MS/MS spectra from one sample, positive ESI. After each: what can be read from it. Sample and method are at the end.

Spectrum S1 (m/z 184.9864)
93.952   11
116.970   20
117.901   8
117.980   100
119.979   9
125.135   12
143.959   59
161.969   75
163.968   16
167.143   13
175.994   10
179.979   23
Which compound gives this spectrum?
Reads as inorganic or metal-containing ion. Estimated probability 0.80. Retention time: 13.2 min.

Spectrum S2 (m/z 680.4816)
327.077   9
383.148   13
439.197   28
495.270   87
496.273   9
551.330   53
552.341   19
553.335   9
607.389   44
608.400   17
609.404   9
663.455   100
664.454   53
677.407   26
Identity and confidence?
Tentative composition C42H67NO4P+. Class: Organic phosphoric acids and derivatives. Estimated probability 0.86. Retention time: 13.3 min.
Fragment ions: m/z 327.077 C18H16O4P+; m/z 495.270 C30H40O4P+; m/z 551.330 C34H48O4P+; m/z 607.389 C38H56O4P+ (C4H11N lost); m/z 609.404 C38H58O4P+ (C4H9N lost); m/z 663.455 C42H64O4P+ (NH3 lost); m/z 664.454 C41H63NO4P+ (CH4 lost)

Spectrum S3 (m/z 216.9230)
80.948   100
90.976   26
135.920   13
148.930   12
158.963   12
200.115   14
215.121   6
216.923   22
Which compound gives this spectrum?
Reads as inorganic or metal-containing ion. Estimated probability 0.80. Retention time: 13.4 min.

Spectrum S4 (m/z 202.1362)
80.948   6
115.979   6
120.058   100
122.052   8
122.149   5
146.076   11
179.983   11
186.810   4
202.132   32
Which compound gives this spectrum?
Tentative composition C11H21ClN+. Estimated probability 0.57. Retention time: 13.4 min.
Fragment ions: m/z 120.058 C5H11ClN+ (C6H10 lost)
Chance of each structure for C11H20ClN [M+H]+: 2-(chloromethyl)-1-cyclohexylpyrrolidine, ClCC1CCCN1C1CCCCC1: 0.13; other: 0.87

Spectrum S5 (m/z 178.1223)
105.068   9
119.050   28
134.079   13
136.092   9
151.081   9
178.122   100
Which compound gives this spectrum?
The ion is C11H16NO+. Retention time: 13.4 min.

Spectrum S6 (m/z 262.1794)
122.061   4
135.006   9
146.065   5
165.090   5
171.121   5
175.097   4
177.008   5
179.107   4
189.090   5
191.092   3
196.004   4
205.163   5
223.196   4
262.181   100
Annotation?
Tentative composition C16H24NO2+. This scan alone may not settle the call. Retention time: 13.4 min.

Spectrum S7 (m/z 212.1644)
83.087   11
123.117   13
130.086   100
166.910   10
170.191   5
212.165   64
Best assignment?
Ion C12H22NO2+, likely [M+H]+ of C12H21NO2; structure open. Estimated probability 0.90. Retention time: 13.4 min.
Fragment ions: m/z 83.087 C6H11+; m/z 123.117 C9H15+ (C3H7NO2 lost); m/z 130.086 C6H12NO2+ (C6H10 lost); m/z 212.165 C12H22NO2+ (precursor)
Chance of each structure for C12H21NO2 [M+H]+: 1-cyclohexylpiperidine-4-carboxylic acid, O=C(O)C1CCN(C2CCCCC2)CC1: 0.07; N,N-bis(oxiran-2-ylmethyl)cyclohexanamine, C1CCC(N(CC2CO2)CC2CO2)CC1: 0.04; other: 0.89

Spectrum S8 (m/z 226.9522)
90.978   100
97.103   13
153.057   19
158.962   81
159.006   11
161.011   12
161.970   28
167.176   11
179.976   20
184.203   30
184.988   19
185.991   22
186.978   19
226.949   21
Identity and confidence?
Reads as inorganic or metal-containing ion. This scan alone may not settle the call. Estimated probability 0.78. Retention time: 13.6 min.

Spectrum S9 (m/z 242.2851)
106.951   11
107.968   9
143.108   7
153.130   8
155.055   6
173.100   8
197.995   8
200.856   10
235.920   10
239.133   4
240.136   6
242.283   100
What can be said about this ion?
Tentative composition C16H36N+. Retention time: 13.6 min.

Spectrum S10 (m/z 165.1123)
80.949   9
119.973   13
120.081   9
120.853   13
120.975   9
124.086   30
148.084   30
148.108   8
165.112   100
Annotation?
Tentative composition C8H13N4+. This scan alone may not settle the call. Retention time: 13.8 min.

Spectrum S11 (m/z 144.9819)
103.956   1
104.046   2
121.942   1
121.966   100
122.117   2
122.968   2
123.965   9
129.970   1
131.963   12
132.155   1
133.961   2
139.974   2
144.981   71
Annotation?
Reads as inorganic or metal-containing ion. Estimated probability 0.80. Retention time: 13.8 min.

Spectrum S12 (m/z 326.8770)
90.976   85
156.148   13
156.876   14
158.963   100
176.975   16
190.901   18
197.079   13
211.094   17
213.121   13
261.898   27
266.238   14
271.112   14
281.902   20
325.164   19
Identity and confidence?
Reads as inorganic or metal-containing ion. This scan alone may not settle the call. Estimated probability 0.63. Retention time: 13.9 min.

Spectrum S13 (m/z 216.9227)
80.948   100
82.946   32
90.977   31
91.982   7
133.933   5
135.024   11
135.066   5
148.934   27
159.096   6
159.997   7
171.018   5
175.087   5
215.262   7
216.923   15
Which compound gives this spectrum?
Likely salt cluster ion: C2O2ClF3Na3+. Estimated probability 0.97. Retention time: 14.0 min.

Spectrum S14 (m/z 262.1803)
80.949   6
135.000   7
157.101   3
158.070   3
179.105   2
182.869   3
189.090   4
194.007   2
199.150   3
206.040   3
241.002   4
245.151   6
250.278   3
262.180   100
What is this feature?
The ion is C16H24NO2+. Retention time: 14.0 min.

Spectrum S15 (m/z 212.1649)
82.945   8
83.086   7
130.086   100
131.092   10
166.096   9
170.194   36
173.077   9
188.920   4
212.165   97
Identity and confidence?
Ion C12H22NO2+, likely [M+H]+ of C12H21NO2; structure open. This scan alone may not settle the call. Estimated probability 0.81. Retention time: 14.0 min.
Fragment ions: m/z 83.086 C6H11+; m/z 130.086 C6H12NO2+ (C6H10 lost); m/z 212.165 C12H22NO2+ (precursor)
Chance of each structure for C12H21NO2 [M+H]+: 1-(cyclohexylamino)cyclopentane-1-carboxylic acid, O=C(O)C1(NC2CCCCC2)CCCC1: 0.13; cyclohexyl piperidine-2-carboxylate, O=C(OC1CCCCC1)C1CCCCN1: 0.04; cyclohexyl piperidine-1-carboxylate, O=C(OC1CCCCC1)N1CCCCC1: 0.03; other: 0.80

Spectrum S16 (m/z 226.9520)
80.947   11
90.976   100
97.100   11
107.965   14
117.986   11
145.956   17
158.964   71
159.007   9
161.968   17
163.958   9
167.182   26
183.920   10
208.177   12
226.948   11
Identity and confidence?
Likely salt cluster ion: C3HO4F3Na3+. This scan alone may not settle the call. Estimated probability 0.95. Retention time: 14.1 min.

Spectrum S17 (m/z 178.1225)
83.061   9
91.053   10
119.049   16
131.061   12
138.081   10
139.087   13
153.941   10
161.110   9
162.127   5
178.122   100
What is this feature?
Tentative composition C11H16NO+. Retention time: 14.1 min.

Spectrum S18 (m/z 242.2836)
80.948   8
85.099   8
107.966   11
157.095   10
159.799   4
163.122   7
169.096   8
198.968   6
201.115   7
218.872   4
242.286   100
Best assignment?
Tentative composition C16H36N+. Retention time: 14.1 min.

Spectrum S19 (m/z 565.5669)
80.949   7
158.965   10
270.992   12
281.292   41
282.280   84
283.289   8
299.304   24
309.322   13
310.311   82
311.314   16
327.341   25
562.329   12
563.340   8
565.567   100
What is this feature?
[M+H]+ of C36H72N2O2; probably N-[2-(hexadecanoylamino)ethyl]octadecanamide, CCCCCCCCCCCCCCCCCC(=O)NCCNC(=O)CCCCCCCCCCCCCCC or a near isomer. Class: Fatty Acyls. This scan alone may not settle the call. Estimated probability 0.73. Retention time: 14.3 min.
Fragment ions: m/z 282.280 C18H36NO+; m/z 299.304 C18H39N2O+; m/z 310.311 C20H40NO+; m/z 565.567 C36H73N2O2+ (precursor)
Chance of each structure for C36H72N2O2 [M+H]+: N-[2-(hexadecanoylamino)ethyl]octadecanamide, CCCCCCCCCCCCCCCCCC(=O)NCCNC(=O)CCCCCCCCCCCCCCC: 0.73; other: 0.27

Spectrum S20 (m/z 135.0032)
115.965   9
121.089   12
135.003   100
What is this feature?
Reads as inorganic or metal-containing ion. This scan alone may not settle the call. Estimated probability 0.68. Retention time: 14.3 min.

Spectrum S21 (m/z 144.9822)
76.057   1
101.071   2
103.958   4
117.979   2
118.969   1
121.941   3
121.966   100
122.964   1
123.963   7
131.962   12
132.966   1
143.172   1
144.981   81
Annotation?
Reads as inorganic or metal-containing ion. Estimated probability 0.80. Retention time: 14.3 min.

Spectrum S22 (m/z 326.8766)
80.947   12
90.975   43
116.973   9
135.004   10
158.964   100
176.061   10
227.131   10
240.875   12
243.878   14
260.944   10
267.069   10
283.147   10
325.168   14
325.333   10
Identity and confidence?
Reads as inorganic or metal-containing ion. This scan alone may not settle the call. Estimated probability 0.72. Retention time: 14.4 min.

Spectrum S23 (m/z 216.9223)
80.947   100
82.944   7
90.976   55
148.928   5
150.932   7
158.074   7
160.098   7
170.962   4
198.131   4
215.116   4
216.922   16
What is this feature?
Likely salt cluster ion: C2O2ClF3Na3+. Estimated probability 0.97. Retention time: 14.5 min.

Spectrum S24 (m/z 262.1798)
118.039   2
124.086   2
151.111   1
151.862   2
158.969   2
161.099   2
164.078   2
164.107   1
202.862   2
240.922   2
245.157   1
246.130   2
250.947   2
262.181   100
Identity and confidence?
Ion C16H24NO2+, likely [M+H]+ of C16H23NO2; structure open. Retention time: 14.6 min.

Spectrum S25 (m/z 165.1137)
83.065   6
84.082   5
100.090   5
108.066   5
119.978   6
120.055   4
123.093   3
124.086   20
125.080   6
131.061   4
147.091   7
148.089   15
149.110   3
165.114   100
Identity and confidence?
The ion is C8H13N4+. This scan alone may not settle the call. Retention time: 14.6 min.

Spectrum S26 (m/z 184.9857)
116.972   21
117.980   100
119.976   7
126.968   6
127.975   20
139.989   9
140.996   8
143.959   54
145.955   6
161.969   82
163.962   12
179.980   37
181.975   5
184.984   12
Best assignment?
Reads as inorganic or metal-containing ion. Estimated probability 0.80. Retention time: 14.7 min.

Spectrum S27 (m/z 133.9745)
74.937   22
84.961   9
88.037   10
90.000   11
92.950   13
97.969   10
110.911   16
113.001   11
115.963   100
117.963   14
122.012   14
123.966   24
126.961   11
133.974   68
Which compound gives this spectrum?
Reads as inorganic or metal-containing ion. This scan alone may not settle the call. Estimated probability 0.78. Retention time: 14.8 min.

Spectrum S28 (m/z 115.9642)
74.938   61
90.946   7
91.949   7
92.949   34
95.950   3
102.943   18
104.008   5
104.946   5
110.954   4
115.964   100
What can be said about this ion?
Reads as inorganic or metal-containing ion. Estimated probability 0.80. Retention time: 14.8 min.

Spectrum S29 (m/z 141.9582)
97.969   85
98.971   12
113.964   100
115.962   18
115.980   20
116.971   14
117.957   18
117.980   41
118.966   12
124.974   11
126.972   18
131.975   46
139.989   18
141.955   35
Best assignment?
Reads as inorganic or metal-containing ion. Estimated probability 0.80. Retention time: 14.8 min.

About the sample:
Species: Mus musculus
Instrument: Bruker impact HD (Q-TOF)
Preparation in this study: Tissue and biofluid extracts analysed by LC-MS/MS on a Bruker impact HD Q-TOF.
Time: embryonic day 17.5
Data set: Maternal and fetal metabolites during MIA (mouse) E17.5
